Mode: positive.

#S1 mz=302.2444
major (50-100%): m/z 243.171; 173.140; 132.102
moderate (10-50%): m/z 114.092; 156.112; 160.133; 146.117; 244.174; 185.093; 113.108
Best ion formula, uncertain: C15H32N3O3+. This scan alone may not settle the call. RT = 0.2 min.
Peak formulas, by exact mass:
  243.171: C12H23N2O3+ loss of C3H9N
  160.133: C8H18NO2+
  146.117: C7H16NO2+
  132.102: C6H14NO2+
  114.092: C6H12NO+
  113.108: C6H13N2+

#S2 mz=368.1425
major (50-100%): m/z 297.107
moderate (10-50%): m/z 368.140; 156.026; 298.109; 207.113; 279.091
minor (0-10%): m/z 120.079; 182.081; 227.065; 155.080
Composition C14H23N3NaO7+; not identified further. This ion alone may not settle the call. RT = 1.7 min

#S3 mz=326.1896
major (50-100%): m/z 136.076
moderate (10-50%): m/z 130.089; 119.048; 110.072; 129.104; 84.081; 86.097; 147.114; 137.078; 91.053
By mass alone: 147.114 C6H15N2O2+, 136.076 C8H10NO+, 110.072 C5H8N3+, 84.081 C5H10N+. Ranked ion formulas (unconfirmed): C16H28N3O2S+ (score 0.19, explains 43%). RT = 2.3 min

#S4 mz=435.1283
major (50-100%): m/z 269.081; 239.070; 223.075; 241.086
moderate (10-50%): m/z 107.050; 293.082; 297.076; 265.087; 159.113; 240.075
By mass alone: 159.113 C7H15N2O2+, 107.050 C7H7O+. RT = 2.4 min

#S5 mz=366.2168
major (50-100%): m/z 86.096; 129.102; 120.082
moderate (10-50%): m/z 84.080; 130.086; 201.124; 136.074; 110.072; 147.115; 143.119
By mass alone: 129.102 C6H13N2O+, 86.096 C5H12N+, 84.080 C5H10N+. RT = 2.9 min

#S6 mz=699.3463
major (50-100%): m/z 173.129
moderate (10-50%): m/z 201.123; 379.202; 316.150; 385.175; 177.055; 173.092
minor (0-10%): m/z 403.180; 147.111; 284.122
By mass alone: 173.129 C8H17N2O2+, 173.092 C7H13N2O3+. RT = 2.9 min

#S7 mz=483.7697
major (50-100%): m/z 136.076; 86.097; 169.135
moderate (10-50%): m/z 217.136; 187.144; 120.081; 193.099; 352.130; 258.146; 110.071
By mass alone: 136.076 C8H10NO+, 120.081 C8H10N+, 86.097 C5H12N+. RT = 3.3 min

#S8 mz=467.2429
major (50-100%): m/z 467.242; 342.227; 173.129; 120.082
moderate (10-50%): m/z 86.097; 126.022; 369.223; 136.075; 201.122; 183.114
C20H39N2O8S+; most likely C20H38N2O8S as [M+H]+. No structure assigned. This scan alone may not settle the call. RT = 3.3 min.
Peak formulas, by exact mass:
  467.242: C20H39N2O8S+ (precursor)
  369.223: C15H33N2O8+ loss of C5H6S
  342.227: C18H32NO5+
  183.114: C9H15N2O2+
  173.129: C8H17N2O2+
  136.075: C8H10NO+
  126.022: C2H8NO3S+
  86.097: C5H12N+
Chance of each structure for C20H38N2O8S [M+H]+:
  C[N+](C)(C)CC(CC(=O)[O-])OC(=O)CCCCCCCCCC(=O)NCCS(=O)(=O)O (in silico), p=0.19
  not listed, p=0.81

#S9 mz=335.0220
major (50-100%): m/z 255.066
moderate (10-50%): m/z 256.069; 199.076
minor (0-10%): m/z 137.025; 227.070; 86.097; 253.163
C15H11O7S+; most likely C15H10O7S as [M+H]+. No structure assigned. This scan alone may not settle the call. RT = 3.4 min.
Peak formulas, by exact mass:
  255.066: C15H11O4+ loss of SO3
  227.070: C14H11O3+
  199.076: C13H11O2+
Chance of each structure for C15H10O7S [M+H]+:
  Daidzein 4'-sulfate, O=c1c(-c2ccc(OS(=O)(=O)O)cc2)coc2cc(O)ccc12, p=0.17
  [3-(4-hydroxyphenyl)-4-oxochromen-7-yl] hydrogen sulfate, O=c1c(-c2ccc(O)cc2)coc2cc(OS(=O)(=O)O)ccc12, p=0.06
  not listed, p=0.77

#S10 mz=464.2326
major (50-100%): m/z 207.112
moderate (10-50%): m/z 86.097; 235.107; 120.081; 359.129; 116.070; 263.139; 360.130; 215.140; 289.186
By mass alone: 120.081 C8H10N+, 86.097 C5H12N+. RT = 3.5 min

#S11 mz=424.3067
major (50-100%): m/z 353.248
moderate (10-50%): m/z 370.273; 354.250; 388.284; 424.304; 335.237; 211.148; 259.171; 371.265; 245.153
Tentatively CC(CCC(=O)O)C1CCC2C3C(O)CC4CC(O)C(N)CC4(C)C3CC(O)C12C or a related isomer (C24H41NO5, [M+H]+). Class: Steroids and steroid derivatives. RT = 3.9 min.
Peak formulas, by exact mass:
  424.304: C24H42NO5+ (precursor)
  388.284: C24H38NO3+ loss of 2 H2O
  353.248: C24H33O2+ loss of H9NO3
  335.237: C24H31O+ loss of H11NO4
  211.148: C16H19+
Chance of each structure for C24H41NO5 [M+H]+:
  CC(CCC(=O)O)C1CCC2C3C(O)CC4CC(O)CC(N)C4(C)C3CC(O)C12C, p=0.30
  CC(CCC(=O)O)C1CCC2C3C(O)CC4CC(N)(O)CCC4(C)C3CC(O)C12C, p=0.10
  CC(CCC(=O)O)C1CCC2C3C(O)CC4CC(O)C(N)CC4(C)C3CC(O)C12C, p=0.07
  CC(CCC(=O)O)C1CCC2(N)C3C(O)CC4CC(O)CCC4(C)C3CC(O)C12C, p=0.03
  not listed, p=0.50

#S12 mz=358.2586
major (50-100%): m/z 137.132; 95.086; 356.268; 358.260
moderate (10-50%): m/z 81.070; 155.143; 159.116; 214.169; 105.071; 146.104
Best ion formula, uncertain: C19H36NO5+. RT = 4.6 min.
Peak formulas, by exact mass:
  358.260: C19H36NO5+ (precursor)
  159.116: C12H15+
  155.143: C10H19O+
  137.132: C10H17+
  105.071: C8H9+
  95.086: C7H11+
  81.070: C6H9+
Chance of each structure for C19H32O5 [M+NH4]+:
  3alpha-hydroxy-3,5-dihydromonacolin L acid, CC1CCC2C(=CC(O)C(C)C2CCC(O)CC(O)CC(=O)O)C1, p=0.11
  not listed, p=0.89

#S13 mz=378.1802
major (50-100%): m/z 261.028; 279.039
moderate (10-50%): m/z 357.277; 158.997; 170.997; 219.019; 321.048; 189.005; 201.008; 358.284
No confident match or formula. RT = 5.1 min

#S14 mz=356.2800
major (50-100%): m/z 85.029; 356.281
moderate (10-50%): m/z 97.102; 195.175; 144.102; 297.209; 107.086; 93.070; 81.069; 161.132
Composition C20H38NO4+; not identified further. Class: Fatty Acyls. RT = 5.5 min.
Peak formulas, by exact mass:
  356.281: C20H38NO4+ (precursor)
  195.175: C13H23O+
  144.102: C7H14NO2+
  107.086: C8H11+
  97.102: C7H13+
  93.070: C7H9+
  85.029: C4H5O2+
  81.069: C6H9+

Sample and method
Source: Acinonyx jubatus
MS platform: maXis
Run details: material: feces; treatment: Special Beef diet; health: healthy
Title: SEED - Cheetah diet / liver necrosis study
